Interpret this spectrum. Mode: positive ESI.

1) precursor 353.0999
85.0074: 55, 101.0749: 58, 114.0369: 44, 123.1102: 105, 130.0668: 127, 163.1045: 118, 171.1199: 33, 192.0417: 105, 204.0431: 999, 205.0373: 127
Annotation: Tentative composition C16H21N2O3S2+. This scan alone may not settle the call. Much of the strong signal is not assigned to this ion. Retention time: 1568 s.

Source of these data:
Organism or sample type: Streptomyces sp.
MS platform: 6530A Q-TOF LC/MS
This injection: latitude and longitude as deposited: 18.06 N, 89.48 W
Project: Mexican Actinobacterial Isolates
Accession: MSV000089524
